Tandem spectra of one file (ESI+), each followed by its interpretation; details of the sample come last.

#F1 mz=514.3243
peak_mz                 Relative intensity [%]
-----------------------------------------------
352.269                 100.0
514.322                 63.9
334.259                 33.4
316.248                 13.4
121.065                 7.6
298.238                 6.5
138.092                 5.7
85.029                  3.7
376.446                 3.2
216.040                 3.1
Small ions: 138.092 C8H12NO+, 121.065 C8H9O+. Elutes at 116 s.

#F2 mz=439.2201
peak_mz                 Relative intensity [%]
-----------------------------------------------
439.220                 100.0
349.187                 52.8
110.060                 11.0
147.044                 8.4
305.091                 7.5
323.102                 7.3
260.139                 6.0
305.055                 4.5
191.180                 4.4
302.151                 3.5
Ion C20H31N4O7+, likely [M+H]+ of C20H30N4O7; structure open. Class: Organooxygen compounds. A better scan would help confirm this. Elutes at 116 s.
Peak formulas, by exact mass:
- 439.220 = C20H31N4O7+ (precursor)
- 349.187 = C17H25N4O4+ (loss of C3H6O3)
- 323.102 = C15H17NO7+•
- 305.091 = C15H15NO6+•
- 302.151 = C16H20N3O3+
- 260.139 = C14H18N3O2+
- 191.180 = C14H23+
- 147.044 = C9H7O2+
- 110.060 = C6H8NO+
Chance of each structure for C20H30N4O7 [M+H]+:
- N=C(N)NCCCCNC(=O)C=Cc1ccc(OC2OC(CO)C(O)C(O)C2O)cc1 (in silico) (0.12)
- none of these (0.88)

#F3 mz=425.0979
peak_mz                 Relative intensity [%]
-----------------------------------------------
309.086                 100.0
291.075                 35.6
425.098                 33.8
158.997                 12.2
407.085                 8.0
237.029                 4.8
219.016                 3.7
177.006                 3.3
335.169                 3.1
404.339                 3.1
Reads as metal adduct ion. Elutes at 116 s.

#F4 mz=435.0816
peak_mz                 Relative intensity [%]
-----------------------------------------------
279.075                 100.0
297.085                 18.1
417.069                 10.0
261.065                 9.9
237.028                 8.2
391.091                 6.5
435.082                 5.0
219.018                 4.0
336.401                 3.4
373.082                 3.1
Tentative formulas, best first: C13H25O12P2+ (88% of fragment height); C18H21NaO9P+ (84% of fragment height); C14H19N4O10S+ (84% of fragment height). Elutes at 137 s.

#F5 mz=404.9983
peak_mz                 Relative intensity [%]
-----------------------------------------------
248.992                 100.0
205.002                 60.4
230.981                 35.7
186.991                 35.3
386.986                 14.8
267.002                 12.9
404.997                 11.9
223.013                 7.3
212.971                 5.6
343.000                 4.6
Tentative formulas, best first: C15H11NaO10P+ (90% of fragment height); C16H11ClNaO9+ (88% of fragment height). The first would be C15H11O10P as [M+Na]+. If C15H11NaO10P+: fragments: 386.986 C15H9NaO9P+, 343.000 C14H9NaO7P+, 248.992 C9H7NaO5P+, 230.981 C9H5NaO4P+, 205.002 C8H7NaO3P+. Elutes at 140 s.

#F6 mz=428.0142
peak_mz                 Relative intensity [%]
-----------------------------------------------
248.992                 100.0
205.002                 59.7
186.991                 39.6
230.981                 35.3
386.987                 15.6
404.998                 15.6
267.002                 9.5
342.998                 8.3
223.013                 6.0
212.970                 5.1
No annotation. Elutes at 141 s.

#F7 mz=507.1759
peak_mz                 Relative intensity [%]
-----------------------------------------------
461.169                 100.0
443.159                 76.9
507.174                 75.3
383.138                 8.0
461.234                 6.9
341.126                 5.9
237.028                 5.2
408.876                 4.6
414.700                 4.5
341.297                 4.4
Tentative formulas, best first: C27H27N2O8+ (67% of fragment height). The first would be C27H26N2O8 as [M+H]+. If C27H27N2O8+: fragment formulas: 461.169 C26H25N2O6+, 443.159 C26H23N2O5+, 383.138 C24H19N2O3+. Precursor loses CH2O2 to 461.169, CH2O2 + H2O to 443.159. Elutes at 206 s.

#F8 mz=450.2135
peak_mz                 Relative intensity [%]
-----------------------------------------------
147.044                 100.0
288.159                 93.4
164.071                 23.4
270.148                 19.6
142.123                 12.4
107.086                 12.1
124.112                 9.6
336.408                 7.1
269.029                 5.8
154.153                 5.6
Ion C23H32NO8+, likely [M+H]+ of C23H31NO8; structure open. Elutes at 214 s.
Peak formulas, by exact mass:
- 288.159 = C17H22NO3+
- 270.148 = C17H20NO2+
- 269.029 = C11H9O8+
- 164.071 = C9H10NO2+
- 147.044 = C9H7O2+
- 142.123 = C8H16NO+
- 124.112 = C8H14N+
- 107.086 = C8H11+

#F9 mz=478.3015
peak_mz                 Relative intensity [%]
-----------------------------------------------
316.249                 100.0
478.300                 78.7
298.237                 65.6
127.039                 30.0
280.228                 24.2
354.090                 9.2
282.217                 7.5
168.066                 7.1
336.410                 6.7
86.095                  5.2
Tentative composition C23H44NO9+. Elutes at 220 s.
Peak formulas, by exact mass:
- 478.300 = C23H44NO9+ (precursor)
- 316.249 = C17H34NO4+
- 298.237 = C17H32NO3+
- 280.228 = C17H30NO2+
- 168.066 = C8H10NO3+
- 127.039 = C6H7O3+

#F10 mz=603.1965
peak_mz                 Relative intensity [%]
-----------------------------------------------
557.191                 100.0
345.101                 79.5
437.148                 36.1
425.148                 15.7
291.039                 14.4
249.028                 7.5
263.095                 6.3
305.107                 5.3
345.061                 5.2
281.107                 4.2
Tentative formulas, best first: C32H31N2O10+ (80% of fragment height). The first would be C32H30N2O10 as [M+H]+. If C32H31N2O10+: main product ions: 557.191 C31H29N2O8+, 345.101 C24H13N2O+, 345.061 C17H13O8+, 305.107 C22H13N2+, 281.107 C20H13N2+. Precursor loses CH2O2 to 557.191. Elutes at 222 s.

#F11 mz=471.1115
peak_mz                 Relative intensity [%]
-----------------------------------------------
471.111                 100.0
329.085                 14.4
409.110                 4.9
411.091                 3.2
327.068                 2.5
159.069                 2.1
Ion C18H24NaO13+, likely [M+Na]+ of C18H24O13; structure open. Elutes at 225 s.
Peak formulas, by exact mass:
- 471.111 = C18H24NaO13+ (precursor)
- 411.091 = C16H20NaO11+ (loss of C2H4O2)
- 409.110 = C17H22NaO10+ (loss of CH2O3)
- 327.068 = C12H16NaO9+
Chance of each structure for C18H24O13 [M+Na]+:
- CC(O)(CC(=O)O)CC(=O)OCC1OC(Oc2c(CO)occc2=O)C(O)C(O)C1O (in silico) (0.13)
- none of these (0.87)

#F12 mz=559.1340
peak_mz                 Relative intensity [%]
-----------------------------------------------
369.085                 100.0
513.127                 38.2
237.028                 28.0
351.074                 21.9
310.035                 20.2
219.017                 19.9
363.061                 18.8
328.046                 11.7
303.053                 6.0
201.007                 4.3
Tentative composition C25H26NaO13+. The selected precursor is its M+2 isotope peak. Elutes at 246 s.

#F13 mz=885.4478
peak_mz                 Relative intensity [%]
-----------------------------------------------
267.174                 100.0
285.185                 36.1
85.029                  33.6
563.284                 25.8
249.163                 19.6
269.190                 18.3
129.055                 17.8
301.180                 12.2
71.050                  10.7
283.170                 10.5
Tentative composition C44H69O18+. Class: Steroids and steroid derivatives. Elutes at 248 s.
Peak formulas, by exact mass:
- 563.284 = C30H43O10+
- 301.180 = C19H25O3+
- 285.185 = C19H25O2+
- 283.170 = C19H23O2+
- 269.190 = C19H25O+
- 267.174 = C19H23O+
- 249.163 = C19H21+
- 129.055 = C6H9O3+
- 85.029 = C4H5O2+
- 71.050 = C4H7O+

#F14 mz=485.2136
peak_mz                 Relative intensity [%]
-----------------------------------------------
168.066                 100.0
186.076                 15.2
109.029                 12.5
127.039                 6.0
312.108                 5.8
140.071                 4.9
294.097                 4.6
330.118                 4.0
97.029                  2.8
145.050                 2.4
Tentative formulas, best first: C22H33N2O10+ (100% of fragment height). Small ions: 127.039 C6H7O3+, 109.029 C6H5O2+. Elutes at 252 s.

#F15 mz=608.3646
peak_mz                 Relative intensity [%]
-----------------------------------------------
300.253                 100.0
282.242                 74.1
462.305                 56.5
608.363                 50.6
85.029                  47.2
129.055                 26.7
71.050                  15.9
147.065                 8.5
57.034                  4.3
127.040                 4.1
Tentative formulas, best first: C29H54NO12+ (81% of fragment height). If C29H54NO12+: fragment formulas: 462.305 C23H44NO8+, 300.253 C17H34NO3+, 282.242 C17H32NO2+, 147.065 C6H11O4+, 129.055 C6H9O3+, 127.040 C6H7O3+, 85.029 C4H5O2+, 71.050 C4H7O+, 57.034 C3H5O+. Precursor loses C6H10O4 to 462.305. Elutes at 266 s.

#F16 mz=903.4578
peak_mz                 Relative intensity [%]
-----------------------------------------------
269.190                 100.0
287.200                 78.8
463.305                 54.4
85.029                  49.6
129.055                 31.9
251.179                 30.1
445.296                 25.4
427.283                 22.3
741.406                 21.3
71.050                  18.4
Ion C44H71O19+, likely [M+H]+ of C44H70O19; structure open. Class: Steroids and steroid derivatives. Elutes at 269 s.
Peak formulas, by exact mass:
- 741.406 = C38H61O14+
- 463.305 = C27H43O6+
- 445.296 = C27H41O5+
- 427.283 = C27H39O4+
- 287.200 = C19H27O2+
- 269.190 = C19H25O+
- 251.179 = C19H23+
- 129.055 = C6H9O3+
- 85.029 = C4H5O2+
- 71.050 = C4H7O+
Chance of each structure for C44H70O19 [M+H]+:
- CC1COC2(OC3CC4C5CC=C6CC(O)CC(OC7OCC(O)C(O)C7OC7OC(C)C(O)C(O)C7O)C6(C)C5CCC4(C)C3C2C)C(O)C1OC1OC(CO)C(O)C(O)C1O (in silico) (0.12)
- none of these (0.88)

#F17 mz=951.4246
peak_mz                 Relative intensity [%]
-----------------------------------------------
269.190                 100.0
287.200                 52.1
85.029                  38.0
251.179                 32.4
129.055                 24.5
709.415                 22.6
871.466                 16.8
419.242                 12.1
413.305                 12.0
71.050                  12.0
Precursor loses SO3 to 871.466. Small ions: 129.055 C6H9O3+, 85.029 C4H5O2+, 71.050 C4H7O+. Elutes at 269 s.

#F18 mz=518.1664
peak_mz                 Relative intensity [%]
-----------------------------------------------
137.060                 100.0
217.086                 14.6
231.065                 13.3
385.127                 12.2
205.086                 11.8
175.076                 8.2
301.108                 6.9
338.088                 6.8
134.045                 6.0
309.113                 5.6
Tentative formulas, best first: C25H28NO11+ (100% of fragment height). The first would be C25H24O11 as [M+NH4]+. If C25H28NO11+: fragments: 385.127 C21H21O7+, 338.088 C15H16NO8+, 309.113 C19H17O4+, 301.108 C17H17O5+, 231.065 C13H11O4+, 217.086 C13H13O3+, 205.086 C12H13O3+, 175.076 C11H11O2+, 137.060 C8H9O2+. Elutes at 271 s.

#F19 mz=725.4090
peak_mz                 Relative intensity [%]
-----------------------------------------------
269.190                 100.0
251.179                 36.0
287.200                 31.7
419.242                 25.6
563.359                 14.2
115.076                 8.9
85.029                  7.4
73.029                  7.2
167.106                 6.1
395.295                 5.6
[M+H]+ of C38H60O13; a weak lead is CC1CCC2(OC1)OC1CC3C4CC=C5CC(O)CC(OC6OCC(O)C(O)C6OC6OC(CO)C(O)C(O)C6O)C5(C)C4CCC3(C)C1C2C or something close to it. Class: Steroids and steroid derivatives. Elutes at 279 s.
Peak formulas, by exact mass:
- 563.359 = C32H51O8+
- 419.242 = C24H35O6+
- 395.295 = C27H39O2+
- 287.200 = C19H27O2+
- 269.190 = C19H25O+
- 251.179 = C19H23+
- 167.106 = C10H15O2+
- 115.076 = C6H11O2+
- 85.029 = C4H5O2+
- 73.029 = C3H5O2+

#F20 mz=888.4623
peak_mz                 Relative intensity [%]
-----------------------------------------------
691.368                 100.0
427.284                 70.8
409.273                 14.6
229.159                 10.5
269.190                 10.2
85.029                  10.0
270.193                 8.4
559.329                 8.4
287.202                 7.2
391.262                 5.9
Ion C44H71O18+, likely [M+H]+ of C44H70O18; structure open. The selected precursor is its M+1 isotope peak. Elutes at 287 s.

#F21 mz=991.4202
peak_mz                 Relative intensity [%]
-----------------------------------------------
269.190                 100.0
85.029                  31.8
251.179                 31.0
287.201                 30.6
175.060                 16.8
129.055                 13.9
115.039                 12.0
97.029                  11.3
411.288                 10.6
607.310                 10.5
Small ions: 129.055 C6H9O3+, 115.039 C5H7O3+, 97.029 C5H5O2+, 85.029 C4H5O2+. Elutes at 290 s.

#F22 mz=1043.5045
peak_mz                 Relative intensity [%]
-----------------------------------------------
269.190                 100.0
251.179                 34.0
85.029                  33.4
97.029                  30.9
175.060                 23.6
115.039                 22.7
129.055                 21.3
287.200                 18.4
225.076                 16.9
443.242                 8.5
[M+H]+ of C51H78O22; a weak lead is C=C(CCC1=C(C)C2C(CC3C4CC=C5CC(O)CC(OC6OCC(OC(C)=O)C(OC7OCC(O)C(O)C7O)C6OC6OC(C)C(O)C(O)C6O)C5(C)C4CCC32C)O1)COC1OC(CO)C(O)C(O)C1O or something close to it. Class: Steroids and steroid derivatives. Elutes at 293 s.
Peak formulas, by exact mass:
- 443.242 = C26H35O6+
- 287.200 = C19H27O2+
- 269.190 = C19H25O+
- 251.179 = C19H23+
- 225.076 = C11H13O5+
- 175.060 = C7H11O5+
- 129.055 = C6H9O3+
- 115.039 = C5H7O3+
- 97.029 = C5H5O2+
- 85.029 = C4H5O2+
Chance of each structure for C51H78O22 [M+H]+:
- C=C(CCC1=C(C)C2C(CC3C4CC=C5CC(O)CC(OC6OCC(OC(C)=O)C(OC7OCC(O)C(O)C7O)C6OC6OC(C)C(O)C(O)C6O)C5(C)C4CCC32C)O1)COC1OC(CO)C(O)C(O)C1O (0.15)
- none of these (0.85)

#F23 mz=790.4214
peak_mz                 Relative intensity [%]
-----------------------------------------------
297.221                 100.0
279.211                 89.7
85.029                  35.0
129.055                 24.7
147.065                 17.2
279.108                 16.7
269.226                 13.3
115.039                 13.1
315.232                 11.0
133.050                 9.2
Ion C38H64NO16+, likely [M+NH4]+ of C38H60O16; structure open. Class: Steroids and steroid derivatives. Elutes at 293 s.
Peak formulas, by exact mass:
- 315.232 = C21H31O2+
- 297.221 = C21H29O+
- 279.211 = C21H27+
- 279.108 = C11H19O8+
- 269.226 = C20H29+
- 147.065 = C6H11O4+
- 133.050 = C5H9O4+
- 129.055 = C6H9O3+
- 115.039 = C5H7O3+
- 85.029 = C4H5O2+
Chance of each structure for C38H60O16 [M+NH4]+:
- C=CC1(C)C=C2C(=O)CC3C(C)(C)C(OC4OC(COC5OC(CO)C(O)C(O)C5O)C(O)C(O)C4OC4OC(C)C(O)C(O)C4O)CCC3(C)C2CC1 (0.07)
- CC(=O)C1=CCC2C3CCC4CC(OC5OC(CO)C(O)C(O)C5OC5OC(CO)C(OC6OCC(O)C(O)C6O)C(O)C5O)CCC4(C)C3CCC12C (0.04)
- none of these (0.89)

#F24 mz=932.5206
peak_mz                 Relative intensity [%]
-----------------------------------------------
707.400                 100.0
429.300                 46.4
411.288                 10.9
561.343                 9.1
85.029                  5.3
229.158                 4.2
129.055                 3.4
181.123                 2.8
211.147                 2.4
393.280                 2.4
[M+NH4]+ of C46H74O18; a weak lead is COC1OC2(CCC1C)OC1CC3C4CC=C5CC(OC6OC(CO)C(OC7OC(C)C(O)C(O)C7O)C(O)C6OC6OC(C)C(O)C(O)C6O)CCC5(C)C4CC(O)C3(C)C1C2C or something close to it. Elutes at 295 s.
Peak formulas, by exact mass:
- 707.400 = C38H59O12+
- 561.343 = C32H49O8+
- 429.300 = C27H41O4+
- 411.288 = C27H39O3+
- 229.158 = C16H21O+
- 85.029 = C4H5O2+
Chance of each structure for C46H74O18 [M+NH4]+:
- COC1OC2(CCC1C)OC1CC3C4CC=C5CC(OC6OC(CO)C(OC7OC(CO)C(O)C(O)C7O)C(O)C6OC6OC(C)C(O)C(O)C6O)CCC5(C)C4CCC3(C)C1C2C (0.10)
- COC1OC2(CCC1C)OC1CC3C4CC=C5CC(OC6OC(COC7OC(CO)C(O)C(O)C7O)C(O)C(O)C6OC6OC(C)C(O)C(O)C6O)CCC5(C)C4CCC3(C)C1C2C (0.07)
- CC1CCC2(OC1)OC1CCC3C4CC=C5CC(OC6OC(CO)C(O)C(OC7OC(CO)C(O)C(O)C7O)C6OC6OC(C)C(O)C(O)C6O)CCC5(C)C4CCC3(C)C1(O)C2C (0.07)
- COC1OC2(CCC1C)OC1CC3C4CC=C5CC(OC6OC(CO)C(OC7OC(C)C(O)C(O)C7O)C(O)C6OC6OC(C)C(O)C(O)C6O)CCC5(C)C4CC(O)C3(C)C1C2C (0.06)
- COC1OC2(CCC1C)OC1CC3C4CC=C5CC(OC6OC(CO)C(OC7OC(C)C(O)C(O)C7O)C(O)C6OC6OC(C)C(O)C(O)C6O)CCC5(C)C4CCC3(C)C1(O)C2C (0.05)
- none of these (0.65)

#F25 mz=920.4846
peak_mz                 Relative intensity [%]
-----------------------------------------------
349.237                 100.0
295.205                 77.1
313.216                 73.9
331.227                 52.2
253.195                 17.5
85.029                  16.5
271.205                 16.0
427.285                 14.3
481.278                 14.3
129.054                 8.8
Tentative composition C44H74NO19+. Class: Steroids and steroid derivatives. Elutes at 296 s.
Peak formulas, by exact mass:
- 481.278 = C26H41O8+
- 427.285 = C27H39O4+
- 349.237 = C21H33O4+
- 331.227 = C21H31O3+
- 313.216 = C21H29O2+
- 295.205 = C21H27O+
- 271.205 = C19H27O+
- 253.195 = C19H25+
- 129.054 = C6H9O3+
- 85.029 = C4H5O2+
Chance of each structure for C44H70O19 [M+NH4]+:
- CC1COC2(OC3CC4C5CC=C6CC(O)CC(OC7OC(CO)C(O)C(OC8OCC(O)C(O)C8O)C7OC7OC(C)C(O)C(O)C7O)C6(C)C5CCC4(C)C3C2C)C(O)C1O (0.14)
- CC(C)C(=O)OCC1OC(OC2C(COC(=O)C(C)C)OC(OC(=O)C(C)C)C(OC(=O)C(C)C)C2OC(=O)C(C)C)C(OC(=O)C(C)C)C(OC(=O)C(C)C)C1OC(=O)C(C)C (0.06)
- CC(CCC1(O)OC2CC3C4CC=C5CC(OC6OC7(CO)C(O)C(O)C67OC6OC(O)C(O)C(O)C6O)CCC5(C)C4CCC3(C)C2C1C)COC1OC(CO)C(O)C(O)C1O (0.05)
- none of these (0.75)

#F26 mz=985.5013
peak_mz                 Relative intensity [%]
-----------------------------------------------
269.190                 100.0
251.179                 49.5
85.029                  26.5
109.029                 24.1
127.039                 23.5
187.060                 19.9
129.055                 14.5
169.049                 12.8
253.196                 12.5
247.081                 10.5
Ion C49H77O20+, likely [M+H]+ of C49H76O20; structure open. Class: Steroids and steroid derivatives. Elutes at 301 s.
Peak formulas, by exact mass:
- 269.190 = C19H25O+
- 253.196 = C19H25+
- 251.179 = C19H23+
- 247.081 = C10H15O7+
- 187.060 = C8H11O5+
- 169.049 = C8H9O4+
- 129.055 = C6H9O3+
- 127.039 = C6H7O3+
- 109.029 = C6H5O2+
- 85.029 = C4H5O2+

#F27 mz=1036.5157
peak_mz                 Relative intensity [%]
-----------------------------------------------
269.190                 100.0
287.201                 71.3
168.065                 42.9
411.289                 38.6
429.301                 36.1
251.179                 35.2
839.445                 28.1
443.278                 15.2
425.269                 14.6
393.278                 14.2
Tentative composition C58H74N3O14+. Another ion of the same compound would help confirm this. Elutes at 303 s.
Peak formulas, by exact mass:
- 429.301 = C27H41O4+
- 425.269 = C27H37O4+
- 411.289 = C27H39O3+
- 393.278 = C27H37O2+
- 287.201 = C19H27O2+
- 269.190 = C19H25O+
- 251.179 = C19H23+
- 168.065 = C8H10NO3+

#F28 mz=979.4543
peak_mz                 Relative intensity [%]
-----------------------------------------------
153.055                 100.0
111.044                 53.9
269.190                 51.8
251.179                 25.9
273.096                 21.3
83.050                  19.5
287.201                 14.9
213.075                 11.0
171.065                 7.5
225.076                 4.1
Tentative composition C47H72NaO20+. Another ion of the same compound would help confirm this. Elutes at 309 s.
Peak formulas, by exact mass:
- 287.201 = C19H27O2+
- 273.096 = C12H17O7+
- 269.190 = C19H25O+
- 251.179 = C19H23+
- 225.076 = C11H13O5+
- 213.075 = C10H13O5+
- 171.065 = C8H11O4+
- 153.055 = C8H9O3+
- 111.044 = C6H7O2+
- 83.050 = C5H7O+

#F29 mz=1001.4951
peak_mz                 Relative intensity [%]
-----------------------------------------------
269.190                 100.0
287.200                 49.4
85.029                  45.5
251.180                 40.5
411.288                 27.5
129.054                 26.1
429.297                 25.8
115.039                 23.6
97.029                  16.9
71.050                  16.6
Ion C49H77O21+, likely [M+H]+ of C49H76O21; structure open. Class: Steroids and steroid derivatives. Elutes at 319 s.
Peak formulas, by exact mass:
- 411.288 = C27H39O3+
- 287.200 = C19H27O2+
- 269.190 = C19H25O+
- 251.180 = C19H23+
- 129.054 = C6H9O3+
- 115.039 = C5H7O3+
- 97.029 = C5H5O2+
- 85.029 = C4H5O2+
- 71.050 = C4H7O+

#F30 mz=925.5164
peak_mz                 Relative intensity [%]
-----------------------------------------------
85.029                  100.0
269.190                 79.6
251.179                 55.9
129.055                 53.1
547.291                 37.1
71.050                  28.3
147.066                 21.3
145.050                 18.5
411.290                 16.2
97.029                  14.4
Tentative composition C48H77O17+. Elutes at 329 s.
Peak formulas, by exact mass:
- 547.291 = C30H43O9+
- 411.290 = C27H39O3+
- 269.190 = C19H25O+
- 251.179 = C19H23+
- 147.066 = C6H11O4+
- 145.050 = C6H9O4+
- 129.055 = C6H9O3+
- 97.029 = C5H5O2+
- 85.029 = C4H5O2+
- 71.050 = C4H7O+

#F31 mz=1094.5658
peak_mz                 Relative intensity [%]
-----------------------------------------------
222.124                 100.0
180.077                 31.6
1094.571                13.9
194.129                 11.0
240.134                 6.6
Tentative composition C52H86NO23+. The selected precursor is its M+2 isotope peak. Elutes at 329 s.

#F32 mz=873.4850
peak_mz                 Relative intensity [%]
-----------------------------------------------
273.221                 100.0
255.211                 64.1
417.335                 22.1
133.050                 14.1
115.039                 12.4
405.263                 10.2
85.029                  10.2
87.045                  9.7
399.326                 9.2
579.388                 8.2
[M+H]+ of C44H72O17; a weak lead is CC1CCC2(OC1)OC1CC3C4CCC5CC(OC6OC(COC7OCC(O)C(O)C7O)C(OC7OC(CO)C(O)C(O)C7O)C(O)C6O)CCC5(C)C4CCC3(C)C1C2C or something close to it. Elutes at 330 s.
Peak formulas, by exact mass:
- 579.388 = C33H55O8+
- 417.335 = C27H45O3+
- 405.263 = C24H37O5+
- 399.326 = C27H43O2+
- 273.221 = C19H29O+
- 255.211 = C19H27+
- 133.050 = C5H9O4+
- 115.039 = C5H7O3+
- 87.045 = C4H7O2+
- 85.029 = C4H5O2+

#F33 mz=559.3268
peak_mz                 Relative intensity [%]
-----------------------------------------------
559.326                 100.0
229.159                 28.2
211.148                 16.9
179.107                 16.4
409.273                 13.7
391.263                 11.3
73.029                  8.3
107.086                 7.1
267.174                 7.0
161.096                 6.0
[M+H-H2O]+ of C32H48O9; a weak lead is C=C1CCC2(OC1)OC1CC3C4CC=C5CC(O)CC(OC6OCC(O)C(O)C6O)C5(C)C4CCC3(C)C1(O)C2C or something close to it. Class: Steroids and steroid derivatives. Elutes at 335 s.
Peak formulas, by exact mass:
- 559.326 = C32H47O8+ (precursor)
- 409.273 = C27H37O3+
- 391.263 = C27H35O2+
- 267.174 = C19H23O+
- 229.159 = C16H21O+
- 211.148 = C16H19+
- 179.107 = C11H15O2+
- 161.096 = C11H13O+
- 107.086 = C8H11+
- 73.029 = C3H5O2+

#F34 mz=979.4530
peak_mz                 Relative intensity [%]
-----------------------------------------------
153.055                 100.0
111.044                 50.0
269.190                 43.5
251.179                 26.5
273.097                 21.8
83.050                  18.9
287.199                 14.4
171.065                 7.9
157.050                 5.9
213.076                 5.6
Ion C47H72NaO20+, likely [M+Na]+ of C47H72O20; structure open. Class: Prenol lipids. A better scan would help confirm this. Elutes at 336 s.
Peak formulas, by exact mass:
- 287.199 = C17H28NaO2+
- 273.097 = C12H17O7+
- 269.190 = C19H25O+
- 251.179 = C19H23+
- 213.076 = C10H13O5+
- 171.065 = C8H11O4+
- 157.050 = C7H9O4+
- 153.055 = C8H9O3+
- 111.044 = C6H7O2+
- 83.050 = C5H7O+
Chance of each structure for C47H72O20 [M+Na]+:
- CC1OC(OC2C(OC(=O)C34CCC(C)(C)CC3C3=CCC5C6(C)CC(O)C(OC7OC(C(=O)O)C(O)C(O)C7O)C(C)(C(=O)O)C6CCC5(C)C3(C)CC4)OCC(O)C2O)C(O)C(O)C1O (0.38)
- none of these (0.62)

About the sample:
Sample origin: Sansevieria cylindrica
Acquired on: Orbitrap Fusion
Setting: botanical garden, adult live plants
Material: leaf
Project: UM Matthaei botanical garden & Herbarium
